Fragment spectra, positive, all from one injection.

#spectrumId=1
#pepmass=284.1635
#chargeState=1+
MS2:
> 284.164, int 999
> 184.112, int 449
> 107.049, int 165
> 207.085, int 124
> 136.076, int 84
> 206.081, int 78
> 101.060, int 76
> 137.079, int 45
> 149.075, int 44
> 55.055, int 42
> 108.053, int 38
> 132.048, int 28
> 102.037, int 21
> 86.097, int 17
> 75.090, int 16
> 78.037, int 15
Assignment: Ion C18H22NO2+, likely [M]+ of C18H22NO2; structure open. This scan alone may not settle the call. Confidence 0.76. Eluted at 3.2 min.
Peak assignments: 55.055 C4H7+; 101.060 C5H9O2+ (C13H13N lost); 107.049 C7H7O+ (C11H15NO lost); 136.076 C8H10NO+ (C10H12O lost); 184.112 C13H14N+ (C5H8O2 lost); 284.164 C18H22NO2+ (precursor)
Ranked candidates for C18H22NO2 [M]+: Cc1cc(-c2ccccc2)cc(C)[n+]1CCCCC(=O)O (in silico) (0.12); something else (0.88)

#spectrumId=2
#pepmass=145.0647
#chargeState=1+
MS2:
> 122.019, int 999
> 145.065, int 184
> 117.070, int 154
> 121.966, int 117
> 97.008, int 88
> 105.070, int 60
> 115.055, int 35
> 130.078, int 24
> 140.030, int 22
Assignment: Composition C10H9O+; not identified further. This scan alone may not settle the call. Much of the strong signal is not assigned to this ion. Eluted at 3.3 min.

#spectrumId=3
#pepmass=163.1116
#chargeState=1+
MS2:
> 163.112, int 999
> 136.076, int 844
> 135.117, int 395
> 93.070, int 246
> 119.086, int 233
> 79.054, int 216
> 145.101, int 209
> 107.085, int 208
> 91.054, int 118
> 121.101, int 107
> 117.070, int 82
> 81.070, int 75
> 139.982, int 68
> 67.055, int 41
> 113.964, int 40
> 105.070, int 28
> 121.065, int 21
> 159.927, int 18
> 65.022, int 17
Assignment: Composition C11H15O+; not identified further. Confidence 1.00. Eluted at 3.3 min.
Peak assignments: 67.055 C5H7+ (C6H8O lost); 79.054 C6H7+ (C5H8O lost); 81.070 C6H9+ (C5H6O lost); 91.054 C7H7+ (C4H8O lost); 93.070 C7H9+ (C4H6O lost); 107.085 C8H11+ (C3H4O lost); 117.070 C9H9+ (C2H6O lost); 119.086 C9H11+ (C2H4O lost); 121.101 C9H13+ (C2H2O lost); 135.117 C10H15+ (CO lost); 145.101 C11H13+ (H2O lost); 163.112 C11H15O+ (precursor)

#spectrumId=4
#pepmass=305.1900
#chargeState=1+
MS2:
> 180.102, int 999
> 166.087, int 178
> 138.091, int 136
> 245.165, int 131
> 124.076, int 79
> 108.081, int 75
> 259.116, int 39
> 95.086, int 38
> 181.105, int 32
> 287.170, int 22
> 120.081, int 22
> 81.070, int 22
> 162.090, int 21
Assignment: Unassigned. Eluted at 3.3 min.

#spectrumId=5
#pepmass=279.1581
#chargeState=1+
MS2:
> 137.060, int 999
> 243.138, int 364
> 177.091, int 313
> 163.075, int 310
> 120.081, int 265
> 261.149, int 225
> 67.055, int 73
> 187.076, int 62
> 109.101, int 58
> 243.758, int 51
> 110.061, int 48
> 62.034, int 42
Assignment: Candidate ion formulas, none certain: C16H23O4+, score 0.89. If right, neutral C16H22O4, [M+H]+. If C16H23O4+: fragments: 261.149 C16H21O3+, 243.138 C16H19O2+, 177.091 C11H13O2+, 163.075 C10H11O2+, 137.060 C8H9O2+, 109.101 C8H13+, 67.055 C5H7+. Neutral losses: 2 H2O to 243.138. Eluted at 3.4 min.

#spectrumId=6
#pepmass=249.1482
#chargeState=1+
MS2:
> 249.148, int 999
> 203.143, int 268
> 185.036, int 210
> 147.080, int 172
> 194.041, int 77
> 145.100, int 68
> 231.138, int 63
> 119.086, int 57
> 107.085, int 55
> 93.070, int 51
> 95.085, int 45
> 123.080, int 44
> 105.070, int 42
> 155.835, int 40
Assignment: Ion C15H21O3+, likely [M+H]+ of C15H20O3; structure open. Confidence 0.87. Eluted at 3.4 min.
Peak assignments: 93.070 C7H9+ (C8H12O3 lost); 95.085 C7H11+ (C8H10O3 lost); 105.070 C8H9+ (C7H12O3 lost); 107.085 C8H11+ (C7H10O3 lost); 119.086 C9H11+ (C6H10O3 lost); 123.080 C8H11O+ (C7H10O2 lost); 145.100 C11H13+ (C4H8O3 lost); 147.080 C10H11O+ (C5H10O2 lost); 203.143 C14H19O+ (CH2O2 lost); 231.138 C15H19O2+ (H2O lost); 249.148 C15H21O3+ (precursor)
Ranked candidates for C15H20O3 [M+H]+: Quadrone, CC1(C)CC23C4COC(=O)C2CCC1C3CC4=O (0.07); gamma-lactone-2-keto[5.5.5.5]fenestrane, CC1(C)CC2(C)CC(=O)C3OC(=O)C4CCC1C432 (0.06); Terrecyclic Acid, C=C1C(=O)CC2C3CCC(C(=O)O)C12CC3(C)C (0.04); something else (0.83)

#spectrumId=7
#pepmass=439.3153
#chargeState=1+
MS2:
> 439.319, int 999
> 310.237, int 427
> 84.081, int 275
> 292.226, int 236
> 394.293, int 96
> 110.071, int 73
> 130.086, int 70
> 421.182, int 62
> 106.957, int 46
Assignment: Candidate ion formulas, none certain: C24H43N2O5+, score 0.32. Neutral losses: CH3NO to 394.293. Fragments with one fitting formula: 130.086 C6H12NO2+, 110.071 C5H8N3+, 84.081 C5H10N+. Often a marker: 110.071 (histidine immonium), 84.081 (lysine or pipecolate immonium); isomers are possible. Eluted at 3.4 min.

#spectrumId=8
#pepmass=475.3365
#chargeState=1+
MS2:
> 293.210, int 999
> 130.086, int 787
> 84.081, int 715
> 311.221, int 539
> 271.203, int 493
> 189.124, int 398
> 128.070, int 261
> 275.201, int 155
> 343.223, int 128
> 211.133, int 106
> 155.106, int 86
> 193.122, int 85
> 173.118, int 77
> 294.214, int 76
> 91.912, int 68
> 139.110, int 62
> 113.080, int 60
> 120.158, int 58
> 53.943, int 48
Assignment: Ion formula probably C24H47N2O7+. Confidence 0.59. Eluted at 3.4 min.
Peak assignments: 84.081 C5H10N+; 128.070 C6H10NO2+; 130.086 C6H12NO2+; 155.106 C9H15O2+; 173.118 C9H17O3+; 189.124 C8H17N2O3+; 193.122 C12H17O2+; 211.133 C12H19O3+; 271.203 C14H27N2O3+; 311.221 C18H31O4+ (C6H16N2O3 lost); 343.223 C17H31N2O5+ (C7H16O2 lost)

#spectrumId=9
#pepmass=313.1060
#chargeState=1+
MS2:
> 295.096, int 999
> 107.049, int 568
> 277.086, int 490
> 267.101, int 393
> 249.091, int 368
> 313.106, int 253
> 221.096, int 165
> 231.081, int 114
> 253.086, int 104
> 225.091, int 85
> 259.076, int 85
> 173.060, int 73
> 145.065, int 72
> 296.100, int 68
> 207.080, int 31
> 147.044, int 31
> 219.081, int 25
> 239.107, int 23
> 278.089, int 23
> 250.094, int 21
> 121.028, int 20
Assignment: Ion C18H17O5+, likely [M+H]+ of C18H16O5; structure open. Confidence 0.86. Eluted at 3.4 min.
Peak assignments: 107.049 C7H7O+; 145.065 C10H9O+ (C8H8O4 lost); 173.060 C11H9O2+ (C7H8O3 lost); 221.096 C16H13O+ (C2H4O4 lost); 225.091 C15H13O2+ (C3H4O3 lost); 231.081 C17H11O+ (CH6O4 lost); 249.091 C17H13O2+ (CH2O2 + H2O lost); 253.086 C16H13O3+ (C2H4O2 lost); 259.076 C18H11O2+ (3 H2O lost); 267.101 C17H15O3+ (CH2O2 lost); 277.086 C18H13O3+ (2 H2O lost); 295.096 C18H15O4+ (H2O lost); 313.106 C18H17O5+ (precursor)

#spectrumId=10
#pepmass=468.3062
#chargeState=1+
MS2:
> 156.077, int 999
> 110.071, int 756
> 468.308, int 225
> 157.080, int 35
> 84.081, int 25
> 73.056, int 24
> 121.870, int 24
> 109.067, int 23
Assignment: Ion formula probably C24H42N3O6+. Class: Carboxylic acids and derivatives. This scan alone may not settle the call. Confidence 0.89. Eluted at 3.5 min.
Peak assignments: 110.071 C5H8N3+; 156.077 C6H10N3O2+; 468.308 C24H42N3O6+ (precursor)

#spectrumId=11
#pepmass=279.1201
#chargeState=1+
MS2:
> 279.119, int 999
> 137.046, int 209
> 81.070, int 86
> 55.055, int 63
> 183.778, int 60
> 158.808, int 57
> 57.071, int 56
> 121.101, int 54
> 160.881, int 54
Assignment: Ion formula probably C13H20NaO5+. Another ion of the same compound would help confirm this. Eluted at 3.5 min.

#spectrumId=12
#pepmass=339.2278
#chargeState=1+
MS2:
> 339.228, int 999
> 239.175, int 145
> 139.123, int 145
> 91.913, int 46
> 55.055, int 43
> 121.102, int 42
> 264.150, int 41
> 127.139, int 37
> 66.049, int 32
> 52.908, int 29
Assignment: Fragments with one fitting formula: 139.123 C8H15N2+, 121.102 C9H13+, 55.055 C4H7+. Eluted at 3.5 min.

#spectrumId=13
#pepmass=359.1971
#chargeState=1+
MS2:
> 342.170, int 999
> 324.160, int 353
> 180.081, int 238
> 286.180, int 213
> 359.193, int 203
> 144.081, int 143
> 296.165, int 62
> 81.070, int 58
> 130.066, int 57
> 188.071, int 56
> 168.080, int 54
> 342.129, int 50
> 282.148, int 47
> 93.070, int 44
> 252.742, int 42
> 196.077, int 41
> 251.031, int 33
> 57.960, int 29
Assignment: Ion C20H27N2O4+, likely [M+H]+ of C20H26N2O4; structure open. Confidence 0.75. Eluted at 3.5 min.
Peak assignments: 81.070 C6H9+; 93.070 C7H9+; 130.066 C9H8N+; 144.081 C10H10N+; 168.080 C12H10N+ (C8H17NO4 lost); 180.081 C13H10N+ (C7H17NO4 lost); 188.071 C11H10NO2+ (C9H17NO2 lost); 286.180 C18H24NO2+ (C2H3NO2 lost); 296.165 C19H22NO2+ (CH5NO2 lost); 324.160 C20H22NO3+ (H2O + NH3 lost); 342.170 C20H24NO4+ (NH3 lost); 359.193 C20H27N2O4+ (precursor)
Ranked candidates for C20H26N2O4 [M+H]+: O=C(O)CCCCCCCC1NC(C(=O)O)Cc2c1[nH]c1ccccc21 (in silico) (0.15); something else (0.85)

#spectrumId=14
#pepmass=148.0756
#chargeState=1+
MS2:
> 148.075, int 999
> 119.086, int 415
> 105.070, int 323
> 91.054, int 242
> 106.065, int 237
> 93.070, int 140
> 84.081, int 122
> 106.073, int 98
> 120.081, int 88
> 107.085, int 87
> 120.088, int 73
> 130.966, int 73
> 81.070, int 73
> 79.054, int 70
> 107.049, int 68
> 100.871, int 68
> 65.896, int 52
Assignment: Composition C9H10NO+; not identified further. Confidence 0.99. Eluted at 3.5 min.
Peak assignments: 79.054 C6H7+ (C3H3NO lost); 81.070 C6H9+ (C3HNO lost); 91.054 C7H7+ (C2H3NO lost); 93.070 C7H9+ (C2HNO lost); 105.070 C8H9+ (HNCO lost); 106.065 C7H8N+ (C2H2O lost); 107.049 C7H7O+ (C2H3N lost); 120.081 C8H10N+ (CO lost); 148.075 C9H10NO+ (precursor)

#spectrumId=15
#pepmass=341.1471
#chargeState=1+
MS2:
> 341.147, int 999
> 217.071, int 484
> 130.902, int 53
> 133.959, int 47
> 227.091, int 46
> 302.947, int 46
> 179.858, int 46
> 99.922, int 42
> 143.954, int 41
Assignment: Ion C17H22N2NaO4+, likely [M+Na]+ of C17H22N2O4; structure open. Confidence 0.70. Eluted at 3.5 min.
Peak assignments: 217.071 C10H12NNaO3+•; 341.147 C17H22N2NaO4+ (precursor)

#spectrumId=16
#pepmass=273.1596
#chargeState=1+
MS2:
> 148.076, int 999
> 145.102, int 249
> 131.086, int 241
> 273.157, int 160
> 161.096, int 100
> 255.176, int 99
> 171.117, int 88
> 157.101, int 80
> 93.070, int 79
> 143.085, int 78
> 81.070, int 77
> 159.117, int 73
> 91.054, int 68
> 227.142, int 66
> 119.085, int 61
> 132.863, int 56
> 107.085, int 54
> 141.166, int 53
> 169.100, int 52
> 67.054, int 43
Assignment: Ion formula probably C16H21N2O2+. This scan alone may not settle the call. Confidence 0.82. Eluted at 3.5 min.
Peak assignments: 67.054 C5H7+; 81.070 C6H9+ (C10H12N2O2 lost); 91.054 C7H7+ (C9H14N2O2 lost); 93.070 C7H9+ (C9H12N2O2 lost); 107.085 C8H11+ (C8H10N2O2 lost); 119.085 C9H11+ (C7H10N2O2 lost); 131.086 C10H11+ (C6H10N2O2 lost); 143.085 C11H11+ (C5H10N2O2 lost); 145.102 C11H13+ (C5H8N2O2 lost); 148.076 C9H10NO+ (C7H11NO lost); 157.101 C12H13+ (C4H8N2O2 lost); 159.117 C12H15+ (C4H6N2O2 lost); 161.096 C11H13O+ (C5H8N2O lost); 171.117 C13H15+ (C3H6N2O2 lost); 273.157 C16H21N2O2+ (precursor)

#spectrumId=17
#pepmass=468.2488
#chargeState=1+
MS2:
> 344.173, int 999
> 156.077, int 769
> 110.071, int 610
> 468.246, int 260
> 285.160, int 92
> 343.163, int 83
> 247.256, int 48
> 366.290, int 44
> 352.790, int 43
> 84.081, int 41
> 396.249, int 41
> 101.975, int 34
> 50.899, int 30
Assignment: Ion formula probably C26H34N3O5+. This spectrum alone may not be enough to confirm it. Confidence 0.54. Eluted at 3.5 min.
Peak assignments: 84.081 C5H10N+; 110.071 C5H8N3+; 156.077 C6H10N3O2+; 285.160 C17H21N2O2+ (C9H13NO3 lost); 344.173 C19H24N2O4+•; 468.246 C26H34N3O5+ (precursor)

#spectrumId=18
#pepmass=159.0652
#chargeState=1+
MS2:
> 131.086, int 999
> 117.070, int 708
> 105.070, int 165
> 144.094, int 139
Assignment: Ion formula probably C7H11O4+. This scan alone may not settle the call. Eluted at 3.5 min.

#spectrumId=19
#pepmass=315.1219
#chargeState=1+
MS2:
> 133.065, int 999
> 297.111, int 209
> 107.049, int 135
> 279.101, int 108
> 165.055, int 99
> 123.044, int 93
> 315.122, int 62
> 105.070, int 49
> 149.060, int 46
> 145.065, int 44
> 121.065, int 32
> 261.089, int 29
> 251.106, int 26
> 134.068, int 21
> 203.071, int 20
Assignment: Tentatively 6-Hydroxyenterolactone, O=C1OCC(Cc2cccc(O)c2)C1Cc1cc(O)ccc1O or a related isomer (C18H18O5, [M+H]+). Confidence 0.52. Eluted at 3.6 min.
Peak assignments: 105.070 C8H9+; 107.049 C7H7O+; 123.044 C7H7O2+ (C11H12O3 lost); 133.065 C9H9O+ (C9H10O4 lost); 145.065 C10H9O+ (C8H10O4 lost); 149.060 C9H9O2+ (C9H10O3 lost); 165.055 C9H9O3+ (C9H10O2 lost); 279.101 C18H15O3+ (2 H2O lost); 297.111 C18H17O4+ (H2O lost); 315.122 C18H19O5+ (precursor)
Ranked candidates for C18H18O5 [M+H]+: 5-Hydroxyenterolactone, O=C1OCC(Cc2cccc(O)c2)C1Cc1cc(O)cc(O)c1 (0.26); 4'-Hydroxyenterolactone, O=C1OCC(Cc2ccc(O)c(O)c2)C1Cc1cccc(O)c1 (0.10); 4-Hydroxyenterolactone, O=C1OCC(Cc2cccc(O)c2)C1Cc1ccc(O)c(O)c1 (0.08); 6'-Hydroxyenterolactone, O=C1OCC(Cc2cc(O)ccc2O)C1Cc1cccc(O)c1 (0.04); 6-Hydroxyenterolactone, O=C1OCC(Cc2cccc(O)c2)C1Cc1cc(O)ccc1O (0.04); something else (0.48)

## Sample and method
Sample origin: Mus musculus
Mass spectrometer: Q Exactive
Preparation in this study: Fecal pellets extracted in 50% methanol with bead homogenization, dried and resuspended in 50% methanol with sulfadimethoxine. Injected 5 uL on a C18 Kinetex column, water/acetonitrile with formic acid, Q Exactive positive mode DDA.
Run details: treatment: heat-killed Mycobacterium vaccae immunization (vs vehicle); social defeat: SHC; latitude and longitude as deposited: 40.10 N, 107.25 W; material: feces; strain: C57BL/6N; method: C18 reverse phase, positive mode, Q Exactive; setting: normal light:dark cycle; time: day 62
Study: ONR Primary - Stool
Repository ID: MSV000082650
